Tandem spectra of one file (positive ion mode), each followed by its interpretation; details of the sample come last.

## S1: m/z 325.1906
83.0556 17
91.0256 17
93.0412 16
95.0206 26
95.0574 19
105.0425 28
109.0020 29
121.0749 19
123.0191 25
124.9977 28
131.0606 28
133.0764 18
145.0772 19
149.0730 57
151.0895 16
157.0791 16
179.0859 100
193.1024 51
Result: Low-mass fragments fit 133.0764 C8H9N2+, 131.0606 C8H7N2+, 123.0191 C5H3N2O2+. No confident formula. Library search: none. Retention time: 266 s.

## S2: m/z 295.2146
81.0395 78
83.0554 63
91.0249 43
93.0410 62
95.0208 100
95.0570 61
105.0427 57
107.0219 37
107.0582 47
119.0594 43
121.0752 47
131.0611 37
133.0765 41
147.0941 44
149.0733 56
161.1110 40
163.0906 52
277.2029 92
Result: Losses from the precursor: H2O to 277.2029. Low-mass fragments fit 121.0752 C7H9N2+. No confident formula. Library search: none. Retention time: 269 s.

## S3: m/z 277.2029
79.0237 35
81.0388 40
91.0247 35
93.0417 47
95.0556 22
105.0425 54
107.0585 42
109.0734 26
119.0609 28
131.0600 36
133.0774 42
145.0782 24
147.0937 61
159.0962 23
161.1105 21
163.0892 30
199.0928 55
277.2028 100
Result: Low-mass fragments fit 131.0600 C8H7N2+. No confident formula. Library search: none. Retention time: 269 s.

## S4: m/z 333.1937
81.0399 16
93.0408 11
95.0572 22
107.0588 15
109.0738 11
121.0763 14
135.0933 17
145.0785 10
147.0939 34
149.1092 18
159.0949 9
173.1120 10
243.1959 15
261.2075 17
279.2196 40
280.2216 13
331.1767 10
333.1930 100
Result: Low-mass fragments fit 121.0763 C7H9N2+. No confident formula. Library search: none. Retention time: 270 s.

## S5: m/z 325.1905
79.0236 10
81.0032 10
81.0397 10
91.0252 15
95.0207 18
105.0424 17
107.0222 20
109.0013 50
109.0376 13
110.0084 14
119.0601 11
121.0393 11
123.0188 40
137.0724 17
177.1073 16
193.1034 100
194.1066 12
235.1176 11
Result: Low-mass fragments fit 123.0188 C5H3N2O2+, 119.0601 C7H7N2+. No confident formula. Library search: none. Retention time: 272 s.

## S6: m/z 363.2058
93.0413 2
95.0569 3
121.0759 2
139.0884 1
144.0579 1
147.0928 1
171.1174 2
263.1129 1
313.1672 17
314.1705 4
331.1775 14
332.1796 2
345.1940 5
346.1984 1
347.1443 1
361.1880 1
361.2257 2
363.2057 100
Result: Losses from the precursor: H2O to 345.1940, CH4O to 331.1775. Low-mass fragments fit 171.1174 C13H15+, 121.0759 C7H9N2+. No confident formula. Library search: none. Retention time: 281 s.

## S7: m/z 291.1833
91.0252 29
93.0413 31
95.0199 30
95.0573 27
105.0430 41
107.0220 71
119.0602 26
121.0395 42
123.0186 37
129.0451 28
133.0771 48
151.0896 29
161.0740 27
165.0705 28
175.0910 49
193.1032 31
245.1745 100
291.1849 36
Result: Low-mass fragments fit 129.0451 C8H5N2+, 119.0602 C7H7N2+. No confident formula. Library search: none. Retention time: 282 s.

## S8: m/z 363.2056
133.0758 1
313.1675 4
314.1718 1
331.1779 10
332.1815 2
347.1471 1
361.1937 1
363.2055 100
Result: Losses from the precursor: CH4O to 331.1779. Low-mass fragments fit 133.0758 C8H9N2+. No confident formula. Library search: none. Retention time: 283 s.

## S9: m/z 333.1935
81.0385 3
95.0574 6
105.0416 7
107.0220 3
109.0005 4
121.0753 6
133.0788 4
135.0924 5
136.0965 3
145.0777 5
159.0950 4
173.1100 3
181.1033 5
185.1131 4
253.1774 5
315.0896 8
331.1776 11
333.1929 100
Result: Best ion formula, uncertain: C17H25N4O3+. A better scan would help confirm this. Retention time: 288 s.

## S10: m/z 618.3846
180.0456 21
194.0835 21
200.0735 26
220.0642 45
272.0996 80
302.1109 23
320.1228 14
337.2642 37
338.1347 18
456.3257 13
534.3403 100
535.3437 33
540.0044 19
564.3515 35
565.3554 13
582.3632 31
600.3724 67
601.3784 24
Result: Losses from the precursor: H2O to 600.3724, 2 H2O to 582.3632, 3 H2O to 564.3515. No confident formula. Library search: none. Retention time: 288 s.

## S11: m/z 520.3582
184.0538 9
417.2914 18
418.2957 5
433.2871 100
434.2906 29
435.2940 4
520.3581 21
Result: Formula candidates: C29H50N3O3S+, score 0.15. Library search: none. Retention time: 301 s.

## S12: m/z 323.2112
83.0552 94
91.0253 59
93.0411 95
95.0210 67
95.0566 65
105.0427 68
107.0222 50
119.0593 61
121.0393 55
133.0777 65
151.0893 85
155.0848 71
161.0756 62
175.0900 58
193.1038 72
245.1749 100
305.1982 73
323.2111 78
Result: Low-mass fragments fit 155.0848 C12H11+. No confident formula. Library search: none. Retention time: 308 s.

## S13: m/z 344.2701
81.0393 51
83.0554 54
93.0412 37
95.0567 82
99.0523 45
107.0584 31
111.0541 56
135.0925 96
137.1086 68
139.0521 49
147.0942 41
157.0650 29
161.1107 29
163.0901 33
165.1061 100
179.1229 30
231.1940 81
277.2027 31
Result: No confident formula. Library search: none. Retention time: 314 s.

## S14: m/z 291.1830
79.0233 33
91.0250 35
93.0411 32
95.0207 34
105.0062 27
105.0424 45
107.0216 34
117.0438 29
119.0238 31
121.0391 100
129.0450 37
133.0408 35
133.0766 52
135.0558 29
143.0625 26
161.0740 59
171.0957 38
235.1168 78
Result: Low-mass fragments fit 129.0450 C8H5N2+. No confident formula. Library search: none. Retention time: 318 s.

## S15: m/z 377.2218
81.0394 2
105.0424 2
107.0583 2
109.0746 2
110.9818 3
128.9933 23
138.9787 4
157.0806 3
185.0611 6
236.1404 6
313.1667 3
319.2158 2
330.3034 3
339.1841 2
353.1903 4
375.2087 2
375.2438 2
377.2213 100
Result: Best ion formula, uncertain: C22H30N2NaO2+. This ion alone may not settle the call. Retention time: 320 s.

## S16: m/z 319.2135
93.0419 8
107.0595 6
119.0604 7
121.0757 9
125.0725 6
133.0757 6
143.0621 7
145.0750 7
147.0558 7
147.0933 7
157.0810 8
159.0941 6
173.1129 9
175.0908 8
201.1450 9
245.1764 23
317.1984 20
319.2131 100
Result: Low-mass fragments fit 133.0757 C8H9N2+, 121.0757 C7H9N2+, 119.0604 C7H7N2+, 107.0595 C6H7N2+. No confident formula. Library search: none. Retention time: 322 s.

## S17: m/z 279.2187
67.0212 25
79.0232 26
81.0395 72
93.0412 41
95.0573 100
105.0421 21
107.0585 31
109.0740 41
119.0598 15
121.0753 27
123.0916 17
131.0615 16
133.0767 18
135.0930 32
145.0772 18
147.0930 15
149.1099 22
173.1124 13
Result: Low-mass fragments fit 123.0916 C7H11N2+, 121.0753 C7H9N2+, 119.0598 C7H7N2+. No confident formula. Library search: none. Retention time: 322 s.

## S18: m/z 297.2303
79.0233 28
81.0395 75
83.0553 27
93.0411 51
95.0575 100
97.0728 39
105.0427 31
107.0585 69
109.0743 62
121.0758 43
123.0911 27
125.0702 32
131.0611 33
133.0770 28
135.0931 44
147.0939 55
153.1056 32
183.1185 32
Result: Low-mass fragments fit 123.0911 C7H11N2+, 121.0758 C7H9N2+. No confident formula. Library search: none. Retention time: 324 s.

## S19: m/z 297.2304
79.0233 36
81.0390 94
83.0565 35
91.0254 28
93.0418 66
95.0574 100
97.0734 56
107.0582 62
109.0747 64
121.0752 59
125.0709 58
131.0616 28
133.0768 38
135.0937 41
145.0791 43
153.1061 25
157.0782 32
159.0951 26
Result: Low-mass fragments fit 121.0752 C7H9N2+. No confident formula. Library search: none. Retention time: 325 s.

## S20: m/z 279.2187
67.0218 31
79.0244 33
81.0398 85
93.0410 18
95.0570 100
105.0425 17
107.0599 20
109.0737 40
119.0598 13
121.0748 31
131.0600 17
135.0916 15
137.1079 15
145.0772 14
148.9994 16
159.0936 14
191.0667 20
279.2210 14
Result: Low-mass fragments fit 137.1079 C8H13N2+, 135.0916 C8H11N2+, 119.0598 C7H7N2+, 107.0599 C6H7N2+. No confident formula. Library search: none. Retention time: 329 s.

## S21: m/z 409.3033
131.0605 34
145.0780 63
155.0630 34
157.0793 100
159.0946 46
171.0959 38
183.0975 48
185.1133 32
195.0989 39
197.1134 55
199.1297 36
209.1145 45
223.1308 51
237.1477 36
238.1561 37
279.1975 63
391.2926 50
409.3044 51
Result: Losses from the precursor: H2O to 391.2926. Low-mass fragments fit 131.0605 C8H7N2+. No confident formula. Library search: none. Retention time: 330 s.

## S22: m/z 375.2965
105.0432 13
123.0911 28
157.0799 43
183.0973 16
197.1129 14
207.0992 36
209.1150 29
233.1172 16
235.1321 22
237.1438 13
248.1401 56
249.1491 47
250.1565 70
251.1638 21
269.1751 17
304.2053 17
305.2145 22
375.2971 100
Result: Low-mass fragments fit 123.0911 C7H11N2+. No confident formula. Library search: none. Retention time: 332 s.

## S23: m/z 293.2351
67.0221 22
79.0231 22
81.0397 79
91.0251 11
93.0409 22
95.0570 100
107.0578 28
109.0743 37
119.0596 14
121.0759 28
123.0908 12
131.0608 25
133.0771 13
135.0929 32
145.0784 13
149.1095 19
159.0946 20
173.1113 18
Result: Low-mass fragments fit 121.0759 C7H9N2+. No confident formula. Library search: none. Retention time: 335 s.

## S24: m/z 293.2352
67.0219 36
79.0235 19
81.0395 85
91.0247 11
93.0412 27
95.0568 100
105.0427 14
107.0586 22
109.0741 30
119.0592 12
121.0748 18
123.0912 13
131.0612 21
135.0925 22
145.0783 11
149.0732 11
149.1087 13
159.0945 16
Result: No confident formula. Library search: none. Retention time: 340 s.

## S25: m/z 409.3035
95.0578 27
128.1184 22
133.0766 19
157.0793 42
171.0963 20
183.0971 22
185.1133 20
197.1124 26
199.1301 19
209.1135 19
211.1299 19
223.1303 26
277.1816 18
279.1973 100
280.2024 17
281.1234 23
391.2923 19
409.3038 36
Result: Losses from the precursor: H2O to 391.2923. No confident formula. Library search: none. Retention time: 340 s.

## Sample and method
Species: Cortinarius anomalovelatus
Acquired on: impact HD
This injection: material: mushroom fruiting body tissue; setting: wild collected, mushroom festival, rural; extract: methanol
Dataset: Mount Pisgah Mushrooms 2019 Samples
